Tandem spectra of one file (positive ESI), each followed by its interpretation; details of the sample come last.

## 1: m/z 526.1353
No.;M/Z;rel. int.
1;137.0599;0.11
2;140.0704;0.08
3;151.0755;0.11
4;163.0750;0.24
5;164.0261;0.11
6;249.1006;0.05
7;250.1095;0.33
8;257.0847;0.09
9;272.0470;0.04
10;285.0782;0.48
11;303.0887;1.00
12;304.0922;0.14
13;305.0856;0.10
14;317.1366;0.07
Tentative formulas, best first: C23H28NO11S+ (97% of fragment height). Observed at 7.6 min.

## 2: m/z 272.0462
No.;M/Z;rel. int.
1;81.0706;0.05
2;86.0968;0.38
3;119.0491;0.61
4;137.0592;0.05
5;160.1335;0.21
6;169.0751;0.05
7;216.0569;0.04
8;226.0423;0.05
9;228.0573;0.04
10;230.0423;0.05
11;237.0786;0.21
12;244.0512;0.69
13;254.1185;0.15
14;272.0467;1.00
Ion C15H11ClNO2+, likely [M+H]+ of C15H10ClNO2; structure open. This scan alone may not settle the call. Estimated probability 0.77. Observed at 7.6 min.
Peak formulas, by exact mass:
- m/z 119.0491 C8H7O+
- m/z 216.0569 C13H11ClN+ loss of C2O2
- m/z 226.0423 C14H9ClN+ loss of CH2O2
- m/z 228.0573 C14H11ClN+ loss of CO2
- m/z 237.0786 C15H11NO2+•
- m/z 244.0512 C14H11ClNO+ loss of CO
- m/z 272.0467 C15H11ClNO2+ precursor

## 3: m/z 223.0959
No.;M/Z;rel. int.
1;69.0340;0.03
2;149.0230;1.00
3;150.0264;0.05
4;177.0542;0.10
Tentatively Diethyl phthalate, CCOC(=O)c1ccccc1C(=O)OCC (C12H14O4, [M+H]+). Estimated probability 0.54. Observed at 7.6 min.
Possible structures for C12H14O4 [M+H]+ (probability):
- 54% Diethyl phthalate, CCOC(=O)c1ccccc1C(=O)OCC
- 46% none of these
Peak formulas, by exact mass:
- m/z 149.0230 C8H5O3+ loss of C4H10O
- m/z 177.0542 C10H9O3+ loss of C2H6O

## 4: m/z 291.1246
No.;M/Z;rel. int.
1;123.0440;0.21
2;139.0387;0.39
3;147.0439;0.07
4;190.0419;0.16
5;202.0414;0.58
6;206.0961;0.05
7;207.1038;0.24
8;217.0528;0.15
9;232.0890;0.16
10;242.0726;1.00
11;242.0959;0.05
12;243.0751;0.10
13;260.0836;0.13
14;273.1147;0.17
Tentatively carbinoxamine, CN(C)CCOC(c1ccc(Cl)cc1)c1ccccn1 (C16H19ClN2O, [M+H]+). Estimated probability 0.55. Observed at 7.6 min.
Possible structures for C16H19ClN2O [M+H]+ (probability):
- 55% carbinoxamine, CN(C)CCOC(c1ccc(Cl)cc1)c1ccccn1
- 45% none of these
Peak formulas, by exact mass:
- m/z 190.0419 C11H9ClN+
- m/z 202.0414 C12H9ClN+ loss of C4H11NO
- m/z 207.1038 C15H13N+•
- m/z 217.0528 C12H10ClN2+ loss of C4H10O
- m/z 232.0890 C14H15ClN+ loss of C2H5NO
- m/z 242.0726 C15H13ClN+ loss of CH7NO
- m/z 260.0836 C15H15ClNO+ loss of CH5N
- m/z 273.1147 C16H18ClN2+ loss of H2O

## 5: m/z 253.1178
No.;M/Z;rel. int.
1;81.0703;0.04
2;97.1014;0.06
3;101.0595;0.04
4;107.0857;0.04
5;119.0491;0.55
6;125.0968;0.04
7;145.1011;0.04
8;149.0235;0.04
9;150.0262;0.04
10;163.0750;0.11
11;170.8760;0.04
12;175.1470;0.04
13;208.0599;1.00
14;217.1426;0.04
Best ion formula, uncertain: C12H17N2O4+. Estimated probability 0.80. Observed at 7.7 min.
Peak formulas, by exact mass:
- m/z 97.1014 C7H13+
- m/z 101.0595 C5H9O2+
- m/z 119.0491 C8H7O+
- m/z 163.0750 C10H11O2+ loss of C2H6N2O2
- m/z 208.0599 C10H10NO4+ loss of C2H7N

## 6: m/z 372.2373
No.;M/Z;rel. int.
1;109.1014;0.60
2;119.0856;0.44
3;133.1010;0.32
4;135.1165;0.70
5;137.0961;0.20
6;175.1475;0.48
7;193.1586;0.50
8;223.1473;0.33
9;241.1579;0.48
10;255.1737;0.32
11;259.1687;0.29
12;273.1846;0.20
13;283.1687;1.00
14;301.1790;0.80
Best ion formula, uncertain: C19H34NO6+. Estimated probability 0.59. Observed at 7.8 min.
Peak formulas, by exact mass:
- m/z 109.1014 C8H13+
- m/z 119.0856 C9H11+
- m/z 133.1010 C10H13+
- m/z 135.1165 C10H15+
- m/z 137.0961 C9H13O+
- m/z 175.1475 C13H19+
- m/z 193.1586 C13H21O+
- m/z 223.1473 C17H19+
- m/z 241.1579 C17H21O+
- m/z 255.1737 C18H23O+
- m/z 259.1687 C17H23O2+
- m/z 273.1846 C18H25O2+ loss of CH9NO4
- m/z 283.1687 C19H23O2+ loss of H11NO4
- m/z 301.1790 C19H25O3+ loss of H9NO3

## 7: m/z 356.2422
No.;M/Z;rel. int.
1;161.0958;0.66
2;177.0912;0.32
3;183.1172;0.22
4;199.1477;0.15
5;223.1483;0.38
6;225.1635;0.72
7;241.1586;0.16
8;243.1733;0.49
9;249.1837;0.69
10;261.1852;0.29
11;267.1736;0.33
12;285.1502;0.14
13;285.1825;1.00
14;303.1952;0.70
Best ion formula, uncertain: C19H34NO5+. Estimated probability 0.66. Observed at 7.9 min.
Peak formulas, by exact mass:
- m/z 161.0958 C11H13O+
- m/z 177.0912 C11H13O2+
- m/z 183.1172 C14H15+
- m/z 223.1483 C17H19+
- m/z 225.1635 C17H21+
- m/z 241.1586 C17H21O+
- m/z 243.1733 C17H23O+
- m/z 249.1837 C16H25O2+
- m/z 261.1852 C17H25O2+ loss of C2H9NO3
- m/z 267.1736 C19H23O+ loss of H11NO4
- m/z 303.1952 C19H27O3+ loss of 2 H2O + NH3

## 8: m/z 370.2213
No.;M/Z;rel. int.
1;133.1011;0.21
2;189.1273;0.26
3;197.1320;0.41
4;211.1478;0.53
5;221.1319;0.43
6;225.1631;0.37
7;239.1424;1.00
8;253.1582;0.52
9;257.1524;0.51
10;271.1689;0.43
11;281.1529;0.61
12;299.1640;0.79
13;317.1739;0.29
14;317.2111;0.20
Best ion formula, uncertain: C19H32NO6+. Estimated probability 0.83. Observed at 7.9 min.
Peak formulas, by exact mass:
- m/z 133.1011 C10H13+
- m/z 189.1273 C13H17O+
- m/z 197.1320 C15H17+
- m/z 211.1478 C16H19+
- m/z 221.1319 C17H17+
- m/z 225.1631 C17H21+
- m/z 239.1424 C17H19O+
- m/z 253.1582 C18H21O+
- m/z 257.1524 C17H21O2+
- m/z 271.1689 C18H23O2+ loss of CH9NO4
- m/z 281.1529 C19H21O2+ loss of H11NO4
- m/z 299.1640 C19H23O3+ loss of H9NO3
- m/z 317.1739 C19H25O4+ loss of 2 H2O + NH3

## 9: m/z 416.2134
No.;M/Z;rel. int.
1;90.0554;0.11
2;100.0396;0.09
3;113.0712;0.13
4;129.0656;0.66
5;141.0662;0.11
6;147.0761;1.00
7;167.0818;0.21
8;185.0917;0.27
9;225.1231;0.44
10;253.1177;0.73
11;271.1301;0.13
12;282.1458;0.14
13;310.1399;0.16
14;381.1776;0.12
Tentative formulas, best first: C17H30N5O7+ (100% of fragment height). Losses from the precursor: H2O + NH3 to 381.1776. By mass alone: 167.0818 C8H11N2O2+, 147.0761 C5H11N2O3+, 141.0662 C6H9N2O2+, 129.0656 C5H9N2O2+, 113.0712 C5H9N2O+, 100.0396 C4H6NO2+, 90.0554 C3H8NO2+. Observed at 7.9 min.

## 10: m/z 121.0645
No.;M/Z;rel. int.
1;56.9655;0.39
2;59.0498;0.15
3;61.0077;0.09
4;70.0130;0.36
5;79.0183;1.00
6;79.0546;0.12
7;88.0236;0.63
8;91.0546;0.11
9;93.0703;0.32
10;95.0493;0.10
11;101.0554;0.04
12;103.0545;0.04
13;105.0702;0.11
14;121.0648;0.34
Composition C8H9O+; not identified further. Observed at 8.2 min.

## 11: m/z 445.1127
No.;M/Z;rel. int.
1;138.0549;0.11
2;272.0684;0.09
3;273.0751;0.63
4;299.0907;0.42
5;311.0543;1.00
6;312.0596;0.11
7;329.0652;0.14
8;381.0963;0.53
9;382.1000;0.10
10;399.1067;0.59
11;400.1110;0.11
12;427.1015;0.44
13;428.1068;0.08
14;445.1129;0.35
Ion C22H21O10+, likely [M+H]+ of C22H20O10; structure open. Estimated probability 0.86. Observed at 8.2 min.
Peak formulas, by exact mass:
- m/z 273.0751 C15H13O5+
- m/z 299.0907 C17H15O5+
- m/z 311.0543 C17H11O6+
- m/z 329.0652 C17H13O7+
- m/z 381.0963 C21H17O7+ loss of CH2O2 + H2O
- m/z 399.1067 C21H19O8+ loss of CH2O2
- m/z 427.1015 C22H19O9+ loss of H2O
- m/z 445.1129 C22H21O10+ precursor

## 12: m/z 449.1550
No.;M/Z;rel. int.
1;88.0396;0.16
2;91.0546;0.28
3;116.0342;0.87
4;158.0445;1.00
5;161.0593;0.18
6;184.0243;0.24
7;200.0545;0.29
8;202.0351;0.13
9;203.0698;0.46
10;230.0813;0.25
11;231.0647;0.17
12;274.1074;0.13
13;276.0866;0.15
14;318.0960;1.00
Tentative formulas, best first: C21H25N2O9+ (96% of fragment height). By mass alone: 116.0342 C4H6NO3+, 91.0546 C7H7+, 88.0396 C3H6NO2+. Observed at 8.3 min.

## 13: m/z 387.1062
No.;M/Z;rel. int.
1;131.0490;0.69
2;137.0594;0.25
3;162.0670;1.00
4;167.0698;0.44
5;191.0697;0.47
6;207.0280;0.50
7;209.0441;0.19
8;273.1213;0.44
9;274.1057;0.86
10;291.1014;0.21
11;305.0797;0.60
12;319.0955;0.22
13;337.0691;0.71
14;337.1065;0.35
[M+H]+ of C20H18O8; a weak lead is Cleomiscosin B, COc1cc(C2Oc3c(c(OC)cc4ccc(=O)oc34)OC2CO)ccc1O or something close to it. Class: Coumarinolignans. Estimated probability 0.52. Observed at 8.3 min.
Possible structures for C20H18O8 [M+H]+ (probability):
- 15% Cleomiscosin B, COc1cc(C2Oc3c(c(OC)cc4ccc(=O)oc34)OC2CO)ccc1O
- 10% Cleomiscosin A, COc1cc(C2Oc3c(OC)cc4ccc(=O)oc4c3OC2CO)ccc1O
- 75% none of these
Peak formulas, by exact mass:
- m/z 131.0490 C9H7O+
- m/z 137.0594 C8H9O2+
- m/z 162.0670 C10H10O2+•
- m/z 167.0698 C9H11O3+
- m/z 191.0697 C11H11O3+
- m/z 207.0280 C10H7O5+
- m/z 209.0441 C10H9O5+
- m/z 291.1014 C19H15O3+ loss of CH4O5
- m/z 305.0797 C19H13O4+ loss of CH6O4
- m/z 337.0691 C19H13O6+ loss of CH6O2

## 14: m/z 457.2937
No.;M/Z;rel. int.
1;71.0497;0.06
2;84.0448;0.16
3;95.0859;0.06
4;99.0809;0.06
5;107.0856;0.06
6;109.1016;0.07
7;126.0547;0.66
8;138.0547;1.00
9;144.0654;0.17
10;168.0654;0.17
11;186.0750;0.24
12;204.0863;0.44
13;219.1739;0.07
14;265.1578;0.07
By mass alone: 144.0654 C6H10NO3+, 109.1016 C8H13+, 107.0856 C8H11+, 99.0809 C6H11O+, 95.0859 C7H11+, 84.0448 C4H6NO+, 71.0497 C4H7O+. Observed at 8.3 min.

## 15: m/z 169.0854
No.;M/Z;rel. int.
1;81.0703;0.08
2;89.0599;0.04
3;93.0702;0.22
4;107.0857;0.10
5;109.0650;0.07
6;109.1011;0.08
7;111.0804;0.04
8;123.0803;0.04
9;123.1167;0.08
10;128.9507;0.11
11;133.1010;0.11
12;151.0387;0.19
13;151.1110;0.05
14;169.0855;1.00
Ion C9H13O3+, likely [M+H]+ of C9H12O3; structure open. Estimated probability 0.75. Observed at 8.3 min.
Peak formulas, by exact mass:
- m/z 81.0703 C6H9+ loss of C3H4O3
- m/z 89.0599 C4H9O2+ loss of C5H4O
- m/z 93.0702 C7H9+ loss of C2H4O3
- m/z 107.0857 C8H11+ loss of CH2O3
- m/z 109.0650 C7H9O+ loss of C2H4O2
- m/z 111.0804 C7H11O+ loss of C2H2O2
- m/z 123.0803 C8H11O+ loss of CH2O2
- m/z 169.0855 C9H13O3+ precursor

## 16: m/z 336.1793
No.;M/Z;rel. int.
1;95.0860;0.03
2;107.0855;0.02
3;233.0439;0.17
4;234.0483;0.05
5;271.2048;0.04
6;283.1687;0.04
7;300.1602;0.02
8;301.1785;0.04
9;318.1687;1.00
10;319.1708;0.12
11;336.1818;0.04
Ion C18H26NO5+, likely [M+H]+ of C18H25NO5; structure open. Estimated probability 0.70. Observed at 8.3 min.
Peak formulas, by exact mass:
- m/z 318.1687 C18H24NO4+ loss of H2O
- m/z 336.1818 C18H26NO5+ precursor

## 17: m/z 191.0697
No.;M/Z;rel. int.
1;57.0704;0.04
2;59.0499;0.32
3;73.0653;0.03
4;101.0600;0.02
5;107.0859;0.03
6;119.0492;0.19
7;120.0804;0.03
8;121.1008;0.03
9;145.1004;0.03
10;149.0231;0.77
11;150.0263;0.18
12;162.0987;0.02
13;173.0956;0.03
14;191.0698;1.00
Best ion formula, uncertain: C11H11O3+. Estimated probability 0.64. Observed at 8.4 min.
Peak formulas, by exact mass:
- m/z 59.0499 C3H7O+
- m/z 119.0492 C8H7O+ loss of C3H4O2
- m/z 149.0231 C8H5O3+ loss of C3H6
- m/z 191.0698 C11H11O3+ precursor

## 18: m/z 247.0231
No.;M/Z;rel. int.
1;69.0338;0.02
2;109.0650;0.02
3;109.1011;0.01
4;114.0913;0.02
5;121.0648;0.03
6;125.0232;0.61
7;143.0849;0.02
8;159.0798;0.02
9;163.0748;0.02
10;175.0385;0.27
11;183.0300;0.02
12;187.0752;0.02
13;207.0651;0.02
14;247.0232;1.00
Tentative formulas, best first: C12H7O6+ (40% of fragment height). If right, neutral C12H6O6, [M+H]+. By mass alone: 125.0232 C6H5O3+. Observed at 8.4 min.

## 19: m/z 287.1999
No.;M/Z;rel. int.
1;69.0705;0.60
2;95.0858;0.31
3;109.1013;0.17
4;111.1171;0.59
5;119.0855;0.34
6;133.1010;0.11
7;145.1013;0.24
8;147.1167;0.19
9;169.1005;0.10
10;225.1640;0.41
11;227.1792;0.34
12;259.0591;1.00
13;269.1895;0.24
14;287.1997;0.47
Composition C19H27O2+; not identified further. Estimated probability 1.00. Observed at 8.5 min.
Peak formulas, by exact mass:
- m/z 69.0705 C5H9+
- m/z 95.0858 C7H11+
- m/z 109.1013 C8H13+
- m/z 111.1171 C8H15+
- m/z 119.0855 C9H11+
- m/z 133.1010 C10H13+
- m/z 145.1013 C11H13+
- m/z 147.1167 C11H15+
- m/z 169.1005 C13H13+
- m/z 225.1640 C17H21+ loss of C2H6O2
- m/z 227.1792 C17H23+ loss of C2H4O2
- m/z 269.1895 C19H25O+ loss of H2O
- m/z 287.1997 C19H27O2+ precursor

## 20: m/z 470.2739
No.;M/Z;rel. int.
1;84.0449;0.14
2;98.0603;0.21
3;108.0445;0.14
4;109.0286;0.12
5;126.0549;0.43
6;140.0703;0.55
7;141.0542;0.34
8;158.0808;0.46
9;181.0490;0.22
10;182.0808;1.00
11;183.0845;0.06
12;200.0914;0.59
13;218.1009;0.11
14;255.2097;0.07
Tentative formulas, best first: C24H40NO8+ (91% of fragment height). Under C24H40NO8+: fragments: 255.2097 C19H27+, 200.0914 C9H14NO4+, 182.0808 C9H12NO3+, 181.0490 C9H9O4+, 158.0808 C7H12NO3+, 141.0542 C7H9O3+, 109.0286 C6H5O2+. Observed at 8.6 min.

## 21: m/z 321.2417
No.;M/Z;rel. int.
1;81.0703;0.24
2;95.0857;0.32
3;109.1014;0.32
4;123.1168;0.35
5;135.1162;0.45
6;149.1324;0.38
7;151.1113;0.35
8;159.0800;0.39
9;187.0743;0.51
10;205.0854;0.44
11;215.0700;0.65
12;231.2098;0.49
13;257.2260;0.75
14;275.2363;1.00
Ion C20H33O3+, likely [M+H]+ of C20H32O3; structure open. Class: Prenol lipids. Estimated probability 0.86. Observed at 8.6 min.
Peak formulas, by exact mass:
- m/z 81.0703 C6H9+
- m/z 95.0857 C7H11+
- m/z 109.1014 C8H13+
- m/z 123.1168 C9H15+
- m/z 135.1162 C10H15+
- m/z 149.1324 C11H17+
- m/z 151.1113 C10H15O+
- m/z 159.0800 C11H11O+
- m/z 231.2098 C17H27+ loss of C3H6O3
- m/z 257.2260 C19H29+ loss of CH2O2 + H2O
- m/z 275.2363 C19H31O+ loss of CH2O2

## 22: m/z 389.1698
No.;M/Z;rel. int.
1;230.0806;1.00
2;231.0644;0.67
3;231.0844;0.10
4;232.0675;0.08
Ion C20H25N2O6+, likely [M+H]+ of C20H24N2O6; structure open. Estimated probability 0.90. Observed at 8.6 min.
Peak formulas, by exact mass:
- m/z 230.0806 C13H12NO3+
- m/z 231.0644 C13H11O4+

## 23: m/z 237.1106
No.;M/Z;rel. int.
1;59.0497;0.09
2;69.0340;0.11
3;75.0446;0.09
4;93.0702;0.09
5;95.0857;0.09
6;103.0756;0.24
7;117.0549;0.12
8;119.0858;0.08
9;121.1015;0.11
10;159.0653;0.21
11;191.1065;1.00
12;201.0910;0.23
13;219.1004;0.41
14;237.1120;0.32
Ion C13H17O4+, likely [M+H]+ of C13H16O4; structure open. Estimated probability 0.84. Observed at 8.6 min.
Peak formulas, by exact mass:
- m/z 59.0497 C3H7O+
- m/z 69.0340 C4H5O+
- m/z 75.0446 C3H7O2+
- m/z 93.0702 C7H9+
- m/z 95.0857 C7H11+
- m/z 103.0756 C5H11O2+
- m/z 117.0549 C5H9O3+
- m/z 119.0858 C9H11+
- m/z 121.1015 C9H13+
- m/z 159.0653 C7H11O4+ loss of C6H6
- m/z 191.1065 C12H15O2+ loss of CH2O2
- m/z 201.0910 C13H13O2+ loss of 2 H2O
- m/z 219.1004 C13H15O3+ loss of H2O
- m/z 237.1120 C13H17O4+ precursor

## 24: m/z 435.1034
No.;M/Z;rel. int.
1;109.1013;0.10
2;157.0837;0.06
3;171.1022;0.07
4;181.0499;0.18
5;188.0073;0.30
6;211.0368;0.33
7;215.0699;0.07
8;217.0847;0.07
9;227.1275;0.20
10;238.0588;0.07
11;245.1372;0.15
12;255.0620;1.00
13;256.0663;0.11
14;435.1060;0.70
[M+Na]+ of C22H20O8; a weak lead is CC=CC1=CC2=CC(=O)C(C)(OC(=O)c3c(OC)cc(O)cc3OC)C(=O)C2=CO1 or something close to it. Class: Azaphilones. Estimated probability 0.52. Observed at 8.7 min.
Possible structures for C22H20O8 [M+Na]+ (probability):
- 24% CC=CC1=CC2=CC(=O)C(C)(OC(=O)c3c(OC)cc(O)cc3OC)C(=O)C2=CO1
- 15% 4'-hydroxy-3'-methoxy-(S)-mitorubrin, CC=CC1=CC2=CC(=O)C(C)(OC(=O)c3c(C)cc(O)c(O)c3OC)C(=O)C2=CO1
- 4% 6'-hydroxy-3'-methoxy-mitorubrin, CC=CC1=CC2=CC(=O)C(C)(OC(=O)c3c(OC)cc(O)c(O)c3C)C(=O)C2=CO1
- 57% none of these
Peak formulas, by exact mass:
- m/z 109.1013 C8H13+
- m/z 181.0499 C9H9O4+
- m/z 188.0073 C8H5NaO4+•
- m/z 211.0368 C11H8NaO3+
- m/z 215.0699 C13H11O3+
- m/z 255.0620 C13H12NaO4+
- m/z 435.1060 C22H20NaO8+ precursor

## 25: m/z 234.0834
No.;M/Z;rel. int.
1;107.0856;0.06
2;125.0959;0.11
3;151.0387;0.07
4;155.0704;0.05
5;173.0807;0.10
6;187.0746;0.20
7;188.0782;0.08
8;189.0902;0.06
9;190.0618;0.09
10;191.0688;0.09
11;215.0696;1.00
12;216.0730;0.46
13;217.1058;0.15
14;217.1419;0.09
Ion C13H13O4+, likely [M+H]+ of C13H12O4; structure open. What was isolated is the M+1 isotope of that ion. Estimated probability 0.88. Observed at 8.7 min.

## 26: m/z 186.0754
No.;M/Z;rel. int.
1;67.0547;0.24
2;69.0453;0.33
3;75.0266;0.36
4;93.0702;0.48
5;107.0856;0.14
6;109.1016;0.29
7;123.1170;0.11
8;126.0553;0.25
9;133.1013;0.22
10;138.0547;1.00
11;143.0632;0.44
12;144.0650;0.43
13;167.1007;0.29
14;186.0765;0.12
Ion C8H12NO4+, likely [M+H]+ of C8H11NO4; structure open. Estimated probability 0.82. Observed at 8.8 min.
Peak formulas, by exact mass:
- m/z 67.0547 C5H7+
- m/z 93.0702 C7H9+ loss of CH3NO4
- m/z 126.0553 C6H8NO2+ loss of C2H4O2
- m/z 138.0547 C7H8NO2+ loss of CH4O2
- m/z 144.0650 C6H10NO3+ loss of C2H2O
- m/z 186.0765 C8H12NO4+ precursor

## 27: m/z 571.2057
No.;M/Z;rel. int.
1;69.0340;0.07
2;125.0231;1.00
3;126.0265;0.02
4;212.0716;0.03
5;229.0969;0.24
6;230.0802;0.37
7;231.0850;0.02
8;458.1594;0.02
Tentatively Aspernigrin C, COc1cc(C(Cc2ccccc2)n2cc(C(=O)NC(=O)CC(C)C(=O)O)c(=O)cc2Cc2ccccc2)oc(=O)c1 (C32H30N2O8, [M+H]+). Estimated probability 0.66. Observed at 8.8 min.
Possible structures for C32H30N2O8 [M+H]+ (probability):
- 66% Aspernigrin C, COc1cc(C(Cc2ccccc2)n2cc(C(=O)NC(=O)CC(C)C(=O)O)c(=O)cc2Cc2ccccc2)oc(=O)c1
- 34% none of these
Peak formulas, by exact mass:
- m/z 69.0340 C4H5O+
- m/z 125.0231 C6H5O3+
- m/z 229.0969 C13H13N2O2+
- m/z 230.0802 C13H12NO3+

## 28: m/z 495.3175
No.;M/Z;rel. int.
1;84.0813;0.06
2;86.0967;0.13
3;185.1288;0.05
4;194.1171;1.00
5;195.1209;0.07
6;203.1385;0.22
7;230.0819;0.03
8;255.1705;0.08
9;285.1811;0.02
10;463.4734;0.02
Best ion formula, uncertain: C28H44N2NaO4+. Estimated probability 0.51. Observed at 8.8 min.
Possible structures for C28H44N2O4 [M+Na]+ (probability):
- 24% CCC(C(=O)NC(C(=O)N(C)C(C=C(C)C(=O)O)C(C)C)C(C)(C)C)C(C)(C)c1ccccc1
- 76% none of these
Peak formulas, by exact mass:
- m/z 84.0813 C5H10N+
- m/z 86.0967 C5H12N+
- m/z 185.1288 C9H17N2O2+
- m/z 194.1171 C11H16NO2+
- m/z 203.1385 C9H19N2O3+
- m/z 255.1705 C13H23N2O3+

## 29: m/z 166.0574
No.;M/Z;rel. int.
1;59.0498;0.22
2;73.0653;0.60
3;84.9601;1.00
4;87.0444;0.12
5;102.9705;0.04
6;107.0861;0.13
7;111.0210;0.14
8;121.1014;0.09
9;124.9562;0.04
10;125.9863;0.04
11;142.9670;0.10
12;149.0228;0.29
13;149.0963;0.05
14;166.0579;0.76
By mass alone: 87.0444 C4H7O2+, 73.0653 C4H9O+, 59.0498 C3H7O+. Observed at 8.9 min.

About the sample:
The study covers: Bacteria, Fungi
Instrument: Q Exactive Plus
Run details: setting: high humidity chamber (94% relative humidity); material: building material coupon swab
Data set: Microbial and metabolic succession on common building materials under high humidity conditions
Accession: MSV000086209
